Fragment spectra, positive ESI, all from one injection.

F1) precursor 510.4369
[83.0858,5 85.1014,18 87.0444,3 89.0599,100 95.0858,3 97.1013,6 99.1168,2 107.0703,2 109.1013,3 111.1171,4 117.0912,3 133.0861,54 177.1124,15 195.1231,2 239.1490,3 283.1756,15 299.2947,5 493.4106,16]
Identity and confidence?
[M+NH4]+ of C27H56O7; a weak lead is CCCCCCCCCCCCCCCOCCOCCOCCOCCOCCOCCO or something close to it. Likely class: Organooxygen compounds. Retention 696 s.
Chance of each structure for C27H56O7 [M+NH4]+: CCCCCCCCCCCCCCCOCCOCCOCCOCCOCCOCCO, p=0.50; not listed, p=0.50
Peak assignments: 493.4106: C27H57O7+ (loss of NH3); 283.1756: C12H27O7+; 97.1013: C7H13+; 85.1014: C6H13+; 83.0858: C6H11+

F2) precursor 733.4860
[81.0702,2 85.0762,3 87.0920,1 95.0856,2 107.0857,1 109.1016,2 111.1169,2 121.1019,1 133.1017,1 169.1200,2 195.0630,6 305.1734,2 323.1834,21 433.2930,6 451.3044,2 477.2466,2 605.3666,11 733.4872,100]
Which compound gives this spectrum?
Fragments with one fitting formula: 133.1017 C10H13+, 111.1169 C8H15+, 109.1016 C8H13+, 107.0857 C8H11+, 95.0856 C7H11+, 85.0762 C4H9N2+, 81.0702 C6H9+. Formula candidates: C38H65N6O8+ 0.12. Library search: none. Retention 714 s.

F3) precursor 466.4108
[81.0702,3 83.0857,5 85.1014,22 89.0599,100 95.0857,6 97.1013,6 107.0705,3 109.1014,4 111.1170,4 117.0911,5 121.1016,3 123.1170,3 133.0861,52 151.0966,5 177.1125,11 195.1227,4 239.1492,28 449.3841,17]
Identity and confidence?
[M+NH4]+ of C25H52O6; a weak lead is CCCCCCCCCCCCCCCOCCOCCOCCOCCOCCO or something close to it. Likely class: Organooxygen compounds. Retention 696 s.
Chance of each structure for C25H52O6 [M+NH4]+: CCCCCCCCCCCCCCCOCCOCCOCCOCCOCCO, p=0.52; not listed, p=0.48
Peak assignments: 449.3841: C25H53O6+ (loss of NH3); 239.1492: C10H23O6+; 151.0966: C6H15O4+; 117.0911: C6H13O2+; 109.1014: C8H13+; 97.1013: C7H13+; 95.0857: C7H11+; 85.1014: C6H13+; 83.0857: C6H11+

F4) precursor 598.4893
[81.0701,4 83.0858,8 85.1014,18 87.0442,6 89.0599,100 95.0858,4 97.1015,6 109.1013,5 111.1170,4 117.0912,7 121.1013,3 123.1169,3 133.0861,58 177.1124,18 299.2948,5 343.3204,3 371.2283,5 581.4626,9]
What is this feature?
[M+NH4]+ of C31H64O9; a weak lead is CCCCCCCCCCCCCCCOCCOCCOCCOCCOCCOCCOCCOCCO or something close to it. Likely class: Organooxygen compounds. Retention 695 s.
Chance of each structure for C31H64O9 [M+NH4]+: CCCCCCCCCCCCCCCOCCOCCOCCOCCOCCOCCOCCOCCO, p=0.67; not listed, p=0.33
Peak assignments: 581.4626: C31H65O9+ (loss of NH3); 371.2283: C16H35O9+; 299.2948: C19H39O2+; 117.0912: C6H13O2+; 111.1170: C8H15+; 109.1013: C8H13+; 97.1015: C7H13+; 95.0858: C7H11+; 87.0442: C4H7O2+; 85.1014: C6H13+; 83.0858: C6H11+; 81.0701: C6H9+

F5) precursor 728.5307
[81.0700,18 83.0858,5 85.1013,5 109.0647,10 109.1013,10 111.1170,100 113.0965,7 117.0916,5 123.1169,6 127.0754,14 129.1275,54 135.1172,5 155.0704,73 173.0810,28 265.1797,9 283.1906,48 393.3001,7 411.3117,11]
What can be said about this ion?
Ion formula probably C40H74NO10+. Retention 721 s.
Peak assignments: 411.3117: C24H43O5+; 393.3001: C24H41O4+; 283.1906: C16H27O4+; 265.1797: C16H25O3+; 173.0810: C8H13O4+; 155.0704: C8H11O3+; 135.1172: C10H15+; 129.1275: C8H17O+; 127.0754: C7H11O2+; 123.1169: C9H15+; 117.0916: C6H13O2+; 113.0965: C7H13O+; 111.1170: C8H15+; 109.1013: C8H13+; 109.0647: C7H9O+; 85.1013: C6H13+; 83.0858: C6H11+; 81.0700: C6H9+

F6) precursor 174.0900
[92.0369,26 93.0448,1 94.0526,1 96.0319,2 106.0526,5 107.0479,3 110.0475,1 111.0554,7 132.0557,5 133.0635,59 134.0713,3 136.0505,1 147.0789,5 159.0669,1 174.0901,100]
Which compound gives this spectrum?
Fragments with one fitting formula: 134.0713 C7H8N3+, 132.0557 C7H6N3+. No confident formula. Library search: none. Retention 723 s.

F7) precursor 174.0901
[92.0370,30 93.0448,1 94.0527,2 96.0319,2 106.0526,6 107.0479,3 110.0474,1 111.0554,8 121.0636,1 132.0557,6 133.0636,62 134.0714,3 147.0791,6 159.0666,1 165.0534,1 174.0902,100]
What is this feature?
Fragments with one fitting formula: 132.0557 C7H6N3+. No confident formula. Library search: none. Retention 716 s.

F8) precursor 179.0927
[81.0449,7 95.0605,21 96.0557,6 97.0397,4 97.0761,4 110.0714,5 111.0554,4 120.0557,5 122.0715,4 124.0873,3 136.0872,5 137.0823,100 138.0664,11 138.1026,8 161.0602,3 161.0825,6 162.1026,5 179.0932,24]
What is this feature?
Likely formula C8H10N4O ([M+H]+, ion C8H11N4O+). Retention 715 s.
Peak assignments: 179.0932: precursor; 161.0825: C8H9N4+ (loss of H2O); 138.0664: C6H8N3O+ (loss of C2H3N); 137.0823: C6H9N4+ (loss of C2H2O); 136.0872: C7H10N3+ (loss of HNCO); 120.0557: C6H6N3+ (loss of C2H5NO); 110.0714: C5H8N3+ (loss of C3H3NO); 97.0397: C4H5N2O+ (loss of C4H6N2); 96.0557: C4H6N3+ (loss of C4H5NO); 95.0605: C5H7N2+ (loss of C3H4N2O); 81.0449: C4H5N2+ (loss of C4H6N2O)

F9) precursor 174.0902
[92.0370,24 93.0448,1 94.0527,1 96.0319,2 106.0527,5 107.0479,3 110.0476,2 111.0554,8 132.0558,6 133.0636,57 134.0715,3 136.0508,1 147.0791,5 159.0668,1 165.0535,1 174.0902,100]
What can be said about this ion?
Fragments with one fitting formula: 132.0558 C7H6N3+. No confident formula. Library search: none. Retention 692 s.

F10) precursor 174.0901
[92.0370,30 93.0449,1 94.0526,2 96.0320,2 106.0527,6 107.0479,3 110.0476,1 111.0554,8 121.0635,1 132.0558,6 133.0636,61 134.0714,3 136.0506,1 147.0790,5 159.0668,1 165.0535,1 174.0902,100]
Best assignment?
Fragments with one fitting formula: 132.0558 C7H6N3+. No confident formula. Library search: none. Retention 711 s.

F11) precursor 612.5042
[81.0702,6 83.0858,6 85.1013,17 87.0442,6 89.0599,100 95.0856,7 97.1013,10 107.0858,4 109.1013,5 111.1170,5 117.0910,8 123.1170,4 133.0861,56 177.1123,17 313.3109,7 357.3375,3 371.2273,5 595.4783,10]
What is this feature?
[M+NH4]+ of C32H66O9; a weak lead is CCCCCCCCCCCCCCCCOCCOCCOCCOCCOCCOCCOCCOCCO or something close to it. Retention 712 s.
Chance of each structure for C32H66O9 [M+NH4]+: CCCCCCCCCCCCCCCCOCCOCCOCCOCCOCCOCCOCCOCCO, p=0.53; not listed, p=0.47
Peak assignments: 595.4783: C32H67O9+ (loss of NH3); 371.2273: C16H35O9+; 313.3109: C20H41O2+; 123.1170: C9H15+; 117.0910: C6H13O2+; 111.1170: C8H15+; 109.1013: C8H13+; 107.0858: C8H11+; 97.1013: C7H13+; 95.0856: C7H11+; 87.0442: C4H7O2+; 85.1013: C6H13+; 83.0858: C6H11+; 81.0702: C6H9+

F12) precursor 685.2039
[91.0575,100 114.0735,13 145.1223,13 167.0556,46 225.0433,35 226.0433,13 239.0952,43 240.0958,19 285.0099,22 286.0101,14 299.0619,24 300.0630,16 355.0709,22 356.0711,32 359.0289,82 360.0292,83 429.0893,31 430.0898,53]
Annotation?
Fragments with one fitting formula: 145.1223 C8H17O2+. No confident formula. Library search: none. Retention 704 s.

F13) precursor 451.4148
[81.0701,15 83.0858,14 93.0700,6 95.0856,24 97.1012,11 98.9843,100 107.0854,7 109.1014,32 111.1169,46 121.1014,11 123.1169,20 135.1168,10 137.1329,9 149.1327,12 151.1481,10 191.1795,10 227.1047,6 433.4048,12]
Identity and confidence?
Ion formula probably C29H55O3+. A better scan would help confirm this. Retention 706 s.
Peak assignments: 433.4048: C29H53O2+ (loss of H2O); 191.1795: C14H23+; 151.1481: C11H19+; 149.1327: C11H17+; 137.1329: C10H17+; 135.1168: C10H15+; 123.1169: C9H15+; 121.1014: C9H13+; 111.1169: C8H15+; 109.1014: C8H13+; 107.0854: C8H11+; 97.1012: C7H13+; 95.0856: C7H11+; 93.0700: C7H9+; 83.0858: C6H11+; 81.0701: C6H9+

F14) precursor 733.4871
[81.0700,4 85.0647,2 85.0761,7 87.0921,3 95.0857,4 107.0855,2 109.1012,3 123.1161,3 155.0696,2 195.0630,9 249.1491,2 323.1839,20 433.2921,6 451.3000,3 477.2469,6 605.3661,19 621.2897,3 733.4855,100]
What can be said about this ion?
Fragments with one fitting formula: 109.1012 C8H13+, 107.0855 C8H11+, 95.0857 C7H11+, 87.0921 C4H11N2+, 85.0761 C4H9N2+, 85.0647 C5H9O+, 81.0700 C6H9+. No confident formula. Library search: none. Retention 723 s.

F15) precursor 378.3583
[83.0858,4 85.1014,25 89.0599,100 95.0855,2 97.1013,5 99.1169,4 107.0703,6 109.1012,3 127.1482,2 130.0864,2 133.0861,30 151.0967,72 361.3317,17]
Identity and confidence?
[M+NH4]+ of C21H44O4; a weak lead is 2-[2-(2-pentadecoxyethoxy)ethoxy]ethanol, CCCCCCCCCCCCCCCOCCOCCOCCO or something close to it. Likely class: Organooxygen compounds. Retention 701 s.
Chance of each structure for C21H44O4 [M+NH4]+: 2-[2-(2-pentadecoxyethoxy)ethoxy]ethanol, CCCCCCCCCCCCCCCOCCOCCOCCO, p=0.66; not listed, p=0.34
Peak assignments: 361.3317: C21H45O4+ (loss of NH3); 151.0967: C6H15O4+; 107.0703: C4H11O3+; 97.1013: C7H13+; 85.1014: C6H13+

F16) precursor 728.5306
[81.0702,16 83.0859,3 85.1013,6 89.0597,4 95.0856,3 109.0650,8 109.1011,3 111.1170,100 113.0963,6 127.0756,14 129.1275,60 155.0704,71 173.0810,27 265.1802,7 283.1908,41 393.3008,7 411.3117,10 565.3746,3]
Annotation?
Ion formula probably C40H74NO10+. Retention 715 s.
Peak assignments: 411.3117: C24H43O5+; 393.3008: C24H41O4+; 283.1908: C16H27O4+; 265.1802: C16H25O3+; 173.0810: C8H13O4+; 155.0704: C8H11O3+; 129.1275: C8H17O+; 127.0756: C7H11O2+; 113.0963: C7H13O+; 111.1170: C8H15+; 109.0650: C7H9O+; 85.1013: C6H13+; 81.0702: C6H9+

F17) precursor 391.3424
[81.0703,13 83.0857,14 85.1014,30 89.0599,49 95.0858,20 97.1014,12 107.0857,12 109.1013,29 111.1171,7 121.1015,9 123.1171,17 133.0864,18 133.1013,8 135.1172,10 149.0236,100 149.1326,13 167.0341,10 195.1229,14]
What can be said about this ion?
Likely formula C22H46O5 ([M+H]+, ion C22H47O5+). Retention 685 s.
Chance of each structure for C22H46O5 [M+H]+: 2-[2-[2-(2-tetradecoxyethoxy)ethoxy]ethoxy]ethanol, CCCCCCCCCCCCCCOCCOCCOCCOCCO, p=0.08; CCCCCCCCCCOCC(C)OCC(C)OCC(C)OCC(C)O, p=0.04; not listed, p=0.88
Peak assignments: 195.1229: C8H19O5+ (loss of C14H28); 149.1326: C11H17+; 135.1172: C10H15+; 133.1013: C10H13+; 123.1171: C9H15+; 121.1015: C9H13+; 111.1171: C8H15+; 109.1013: C8H13+; 107.0857: C8H11+; 97.1014: C7H13+; 95.0858: C7H11+; 85.1014: C6H13+; 83.0857: C6H11+; 81.0703: C6H9+

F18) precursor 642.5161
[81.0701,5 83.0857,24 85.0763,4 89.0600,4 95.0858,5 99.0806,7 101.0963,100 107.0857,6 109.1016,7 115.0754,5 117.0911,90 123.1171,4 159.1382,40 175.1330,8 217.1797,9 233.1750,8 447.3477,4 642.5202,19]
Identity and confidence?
Likely formula C33H68O10 ([M+NH4]+, ion C33H72NO10+). Retention 683 s.
Peak assignments: 642.5202: precursor; 233.1750: C12H25O4+; 217.1797: C12H25O3+; 175.1330: C9H19O3+; 159.1382: C9H19O2+; 117.0911: C6H13O2+; 115.0754: C6H11O2+; 109.1016: C8H13+; 107.0857: C8H11+; 101.0963: C6H13O+; 99.0806: C6H11O+; 95.0858: C7H11+; 89.0600: C4H9O2+; 83.0857: C6H11+; 81.0701: C6H9+

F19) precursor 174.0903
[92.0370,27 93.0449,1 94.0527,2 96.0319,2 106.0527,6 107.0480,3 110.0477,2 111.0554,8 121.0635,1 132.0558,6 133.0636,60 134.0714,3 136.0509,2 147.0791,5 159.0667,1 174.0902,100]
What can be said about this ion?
Fragments with one fitting formula: 132.0558 C7H6N3+. No confident formula. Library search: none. Retention 686 s.

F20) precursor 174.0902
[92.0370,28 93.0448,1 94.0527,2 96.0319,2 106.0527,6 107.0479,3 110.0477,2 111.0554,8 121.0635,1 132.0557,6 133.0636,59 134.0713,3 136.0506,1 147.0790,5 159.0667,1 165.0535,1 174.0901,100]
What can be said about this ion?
Fragments with one fitting formula: 132.0557 C7H6N3+. No confident formula. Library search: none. Retention 698 s.

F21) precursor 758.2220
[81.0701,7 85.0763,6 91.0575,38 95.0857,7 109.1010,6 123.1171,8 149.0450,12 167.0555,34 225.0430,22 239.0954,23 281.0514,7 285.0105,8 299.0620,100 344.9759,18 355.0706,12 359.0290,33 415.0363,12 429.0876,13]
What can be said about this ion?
Reads as siloxane background ion. Retention 705 s.

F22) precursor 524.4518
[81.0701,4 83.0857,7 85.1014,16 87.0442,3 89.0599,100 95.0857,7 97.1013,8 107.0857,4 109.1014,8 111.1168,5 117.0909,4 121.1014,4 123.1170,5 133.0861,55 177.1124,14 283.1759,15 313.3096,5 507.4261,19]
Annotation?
[M+NH4]+ of C28H58O7; a weak lead is CCCCCCCCCCCCCCCCOCCOCCOCCOCCOCCOCCO or something close to it. Likely class: Organooxygen compounds. Retention 714 s.
Chance of each structure for C28H58O7 [M+NH4]+: CCCCCCCCCCCCCCCCOCCOCCOCCOCCOCCOCCO, p=0.55; not listed, p=0.45
Peak assignments: 507.4261: C28H59O7+ (loss of NH3); 283.1759: C12H27O7+; 123.1170: C9H15+; 121.1014: C9H13+; 111.1168: C8H15+; 109.1014: C8H13+; 97.1013: C7H13+; 95.0857: C7H11+; 85.1014: C6H13+; 83.0857: C6H11+; 81.0701: C6H9+

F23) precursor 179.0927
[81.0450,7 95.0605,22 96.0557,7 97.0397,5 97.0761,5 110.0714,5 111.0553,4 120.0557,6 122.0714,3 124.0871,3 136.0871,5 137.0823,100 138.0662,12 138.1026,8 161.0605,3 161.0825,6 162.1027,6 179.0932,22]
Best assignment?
Likely formula C8H10N4O ([M+H]+, ion C8H11N4O+). Retention 722 s.
Peak assignments: 179.0932: precursor; 161.0825: C8H9N4+ (loss of H2O); 138.0662: C6H8N3O+ (loss of C2H3N); 137.0823: C6H9N4+ (loss of C2H2O); 136.0871: C7H10N3+ (loss of HNCO); 120.0557: C6H6N3+ (loss of C2H5NO); 111.0553: C5H7N2O+ (loss of C3H4N2); 110.0714: C5H8N3+ (loss of C3H3NO); 97.0761: C5H9N2+ (loss of C3H2N2O); 97.0397: C4H5N2O+ (loss of C4H6N2); 96.0557: C4H6N3+ (loss of C4H5NO); 95.0605: C5H7N2+ (loss of C3H4N2O); 81.0450: C4H5N2+ (loss of C4H6N2O)

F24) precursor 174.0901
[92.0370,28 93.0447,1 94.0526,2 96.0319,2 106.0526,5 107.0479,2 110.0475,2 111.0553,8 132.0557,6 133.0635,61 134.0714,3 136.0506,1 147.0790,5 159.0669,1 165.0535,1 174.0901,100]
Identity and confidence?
Fragments with one fitting formula: 132.0557 C7H6N3+. No confident formula. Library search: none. Retention 704 s.

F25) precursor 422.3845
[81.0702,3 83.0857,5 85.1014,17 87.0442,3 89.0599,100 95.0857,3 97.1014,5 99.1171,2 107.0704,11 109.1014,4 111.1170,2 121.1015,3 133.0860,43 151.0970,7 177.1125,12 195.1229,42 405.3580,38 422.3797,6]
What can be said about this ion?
[M+NH4]+ of C23H48O5; a weak lead is 2-[2-[2-(2-pentadecoxyethoxy)ethoxy]ethoxy]ethanol, CCCCCCCCCCCCCCCOCCOCCOCCOCCO or something close to it. Likely class: Organooxygen compounds. Retention 700 s.
Chance of each structure for C23H48O5 [M+NH4]+: 2-[2-[2-(2-pentadecoxyethoxy)ethoxy]ethoxy]ethanol, CCCCCCCCCCCCCCCOCCOCCOCCOCCO, p=0.55; not listed, p=0.45
Peak assignments: 422.3797: precursor; 405.3580: C23H49O5+ (loss of NH3); 195.1229: C8H19O5+; 151.0970: C6H15O4+; 107.0704: C4H11O3+; 97.1014: C7H13+; 85.1014: C6H13+; 83.0857: C6H11+

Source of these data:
Source given for the study: environmental samples
Mass spectrometer: Q Exactive
Study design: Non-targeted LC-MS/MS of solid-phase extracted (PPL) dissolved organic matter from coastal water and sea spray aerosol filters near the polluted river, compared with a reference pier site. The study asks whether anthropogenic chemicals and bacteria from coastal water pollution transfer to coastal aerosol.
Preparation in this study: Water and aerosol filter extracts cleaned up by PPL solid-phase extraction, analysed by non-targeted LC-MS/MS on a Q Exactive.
Run details: material: aerosol filter extract
Project: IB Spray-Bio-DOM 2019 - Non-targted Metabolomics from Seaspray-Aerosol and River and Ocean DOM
